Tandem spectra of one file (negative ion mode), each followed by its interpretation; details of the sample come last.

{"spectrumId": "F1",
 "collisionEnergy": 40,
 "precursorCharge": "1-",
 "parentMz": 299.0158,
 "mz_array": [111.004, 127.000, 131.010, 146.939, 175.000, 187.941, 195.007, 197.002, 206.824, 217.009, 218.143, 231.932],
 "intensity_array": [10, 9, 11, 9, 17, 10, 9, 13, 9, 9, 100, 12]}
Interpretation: Composition C8H6F7O4-; not identified further. A better scan would help confirm this. Much of the strong signal is not assigned to this ion. RT = 5.2 min

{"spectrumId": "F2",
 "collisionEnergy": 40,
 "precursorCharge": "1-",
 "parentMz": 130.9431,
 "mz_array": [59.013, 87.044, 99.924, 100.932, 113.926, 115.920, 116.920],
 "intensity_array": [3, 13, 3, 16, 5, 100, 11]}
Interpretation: Reads as inorganic or metal-containing ion. The spectrum may be mixed. RT = 5.2 min

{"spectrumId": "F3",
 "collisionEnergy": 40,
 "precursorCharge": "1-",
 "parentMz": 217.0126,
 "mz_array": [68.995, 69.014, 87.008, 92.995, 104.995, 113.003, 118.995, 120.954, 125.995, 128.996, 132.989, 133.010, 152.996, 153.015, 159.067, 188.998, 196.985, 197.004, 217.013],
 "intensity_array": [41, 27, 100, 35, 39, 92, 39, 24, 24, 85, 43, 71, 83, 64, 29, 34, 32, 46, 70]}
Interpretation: Tentative composition C6H5F4O4-. The spectrum may be mixed. RT = 5.2 min.
Peak assignments: 68.995: CF3-; 69.014: C4H2F-; 87.008: C3H3O3-; 92.995: C3F3-; 104.995: C4F3-; 113.003: C5H2FO2-; 132.989: C5F3O- loss of CH5FO3; 133.010: C5H3F2O2- loss of CH2F2O2; 152.996: C5HF4O- loss of CH2O2 + H2O; 217.013: precursor

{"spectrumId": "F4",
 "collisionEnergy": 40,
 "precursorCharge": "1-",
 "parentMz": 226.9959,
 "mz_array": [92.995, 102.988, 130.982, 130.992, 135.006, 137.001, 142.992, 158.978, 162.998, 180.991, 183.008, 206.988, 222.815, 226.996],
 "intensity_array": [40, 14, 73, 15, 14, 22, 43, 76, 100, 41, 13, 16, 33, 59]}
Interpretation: Composition C5H2F7O2-; not identified further. The spectrum may be mixed. RT = 5.2 min

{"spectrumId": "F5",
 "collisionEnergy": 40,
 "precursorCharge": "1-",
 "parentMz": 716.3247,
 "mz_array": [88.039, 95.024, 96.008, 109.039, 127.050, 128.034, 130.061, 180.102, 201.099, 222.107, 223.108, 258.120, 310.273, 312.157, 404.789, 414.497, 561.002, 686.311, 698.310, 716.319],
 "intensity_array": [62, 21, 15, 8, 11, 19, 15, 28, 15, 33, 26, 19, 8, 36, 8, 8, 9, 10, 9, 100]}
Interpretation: Mass differences fit H2O to 698.310, CH2O to 686.311. RT = 5.2 min

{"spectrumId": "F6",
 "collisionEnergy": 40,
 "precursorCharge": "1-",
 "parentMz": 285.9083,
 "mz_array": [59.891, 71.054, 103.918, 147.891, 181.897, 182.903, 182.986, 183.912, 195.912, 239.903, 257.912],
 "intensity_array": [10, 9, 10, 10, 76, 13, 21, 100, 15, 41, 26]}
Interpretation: Reads as inorganic or metal-containing ion. RT = 5.2 min

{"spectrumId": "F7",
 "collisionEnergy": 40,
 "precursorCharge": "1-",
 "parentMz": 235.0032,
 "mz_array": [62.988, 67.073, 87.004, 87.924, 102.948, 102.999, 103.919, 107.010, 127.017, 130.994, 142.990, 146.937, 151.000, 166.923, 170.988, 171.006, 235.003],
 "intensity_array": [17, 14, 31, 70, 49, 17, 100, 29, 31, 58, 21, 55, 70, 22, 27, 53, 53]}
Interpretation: Composition C6H4F5O4-; not identified further. Much of the strong signal is not assigned to this ion. RT = 5.2 min

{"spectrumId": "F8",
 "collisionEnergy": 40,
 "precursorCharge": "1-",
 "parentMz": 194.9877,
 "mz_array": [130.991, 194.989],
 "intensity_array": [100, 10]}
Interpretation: Tentative composition C4HF6O2-. RT = 5.2 min.
Peak assignments: 130.991: C3F5- loss of CHFO2; 194.989: precursor
Candidates for C4H2F6O2 [M-H]-, with the chance of each: 3,3,3-trifluoro-2-(trifluoromethyl)propanoic acid, O=C(O)C(C(F)(F)F)C(F)(F)F (0.28); something else (0.72)

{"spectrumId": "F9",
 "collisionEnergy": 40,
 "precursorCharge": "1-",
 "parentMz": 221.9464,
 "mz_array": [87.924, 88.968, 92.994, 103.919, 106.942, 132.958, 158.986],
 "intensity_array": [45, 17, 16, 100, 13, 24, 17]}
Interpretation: Reads as inorganic or metal-containing ion. RT = 5.1 min

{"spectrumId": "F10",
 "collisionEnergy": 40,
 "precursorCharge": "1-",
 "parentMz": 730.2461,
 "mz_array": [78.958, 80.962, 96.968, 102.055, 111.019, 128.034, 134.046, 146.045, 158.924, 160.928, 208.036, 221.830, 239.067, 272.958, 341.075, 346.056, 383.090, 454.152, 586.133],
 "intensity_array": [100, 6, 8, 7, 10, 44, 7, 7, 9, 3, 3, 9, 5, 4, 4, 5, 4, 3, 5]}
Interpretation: Not annotated. The spectrum may be mixed. RT = 5.2 min

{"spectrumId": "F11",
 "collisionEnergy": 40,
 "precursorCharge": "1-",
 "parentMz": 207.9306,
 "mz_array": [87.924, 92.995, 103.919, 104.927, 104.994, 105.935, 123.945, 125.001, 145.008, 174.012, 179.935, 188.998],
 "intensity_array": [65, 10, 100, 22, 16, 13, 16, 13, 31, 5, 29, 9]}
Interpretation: Reads as inorganic or metal-containing ion. RT = 5.2 min

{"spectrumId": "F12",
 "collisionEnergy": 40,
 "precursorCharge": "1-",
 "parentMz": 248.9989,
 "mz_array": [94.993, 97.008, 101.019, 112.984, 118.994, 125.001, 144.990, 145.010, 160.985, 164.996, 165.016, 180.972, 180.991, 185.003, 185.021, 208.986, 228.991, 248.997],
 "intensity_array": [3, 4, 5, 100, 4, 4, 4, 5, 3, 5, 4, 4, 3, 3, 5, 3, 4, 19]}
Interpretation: Tentative composition C7H3F6O3-. A better scan would help confirm this. The spectrum may be mixed. RT = 5.2 min.
Peak assignments: 101.019: C5H3F2-; 112.984: C2F3O2-; 118.994: C4HF2O2-; 164.996: C6HF4O- loss of CH2F2O2; 228.991: C7H2F5O3- loss of HF; 248.997: precursor

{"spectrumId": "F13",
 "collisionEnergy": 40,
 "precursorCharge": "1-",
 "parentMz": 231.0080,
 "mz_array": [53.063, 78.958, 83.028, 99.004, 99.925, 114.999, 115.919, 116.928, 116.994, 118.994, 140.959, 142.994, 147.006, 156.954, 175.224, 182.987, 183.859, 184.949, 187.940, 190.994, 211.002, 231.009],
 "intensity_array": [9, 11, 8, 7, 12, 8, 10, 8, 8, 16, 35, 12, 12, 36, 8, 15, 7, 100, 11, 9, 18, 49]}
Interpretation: Reads as inorganic or metal-containing ion. A better scan would help confirm this. The spectrum may be mixed. RT = 5.2 min

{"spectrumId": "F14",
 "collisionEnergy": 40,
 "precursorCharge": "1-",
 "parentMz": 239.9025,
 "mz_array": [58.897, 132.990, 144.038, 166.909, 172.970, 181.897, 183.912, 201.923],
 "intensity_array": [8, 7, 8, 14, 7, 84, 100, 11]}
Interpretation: Reads as inorganic or metal-containing ion. RT = 5.2 min

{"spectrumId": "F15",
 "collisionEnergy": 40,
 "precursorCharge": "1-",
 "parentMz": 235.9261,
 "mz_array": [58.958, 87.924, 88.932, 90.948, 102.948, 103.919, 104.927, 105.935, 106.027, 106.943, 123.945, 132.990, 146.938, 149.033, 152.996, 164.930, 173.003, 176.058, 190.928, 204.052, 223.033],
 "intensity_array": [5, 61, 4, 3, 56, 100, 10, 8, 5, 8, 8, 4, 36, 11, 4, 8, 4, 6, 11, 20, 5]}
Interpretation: Reads as inorganic or metal-containing ion. RT = 5.2 min

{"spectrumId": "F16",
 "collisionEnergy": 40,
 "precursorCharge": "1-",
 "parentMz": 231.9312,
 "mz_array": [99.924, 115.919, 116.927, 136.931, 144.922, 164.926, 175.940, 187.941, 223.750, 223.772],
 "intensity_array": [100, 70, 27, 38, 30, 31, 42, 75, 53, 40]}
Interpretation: Reads as inorganic or metal-containing ion. RT = 5.2 min

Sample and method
Organism or sample type: Edwardsiella tarda
Instrument: Agilent 6470A
Material: Bacterial cells
Treatment: control (no arginine)
Medium: M9 minimal medium
Time: 5 h
Strain: ATCC 15947
Run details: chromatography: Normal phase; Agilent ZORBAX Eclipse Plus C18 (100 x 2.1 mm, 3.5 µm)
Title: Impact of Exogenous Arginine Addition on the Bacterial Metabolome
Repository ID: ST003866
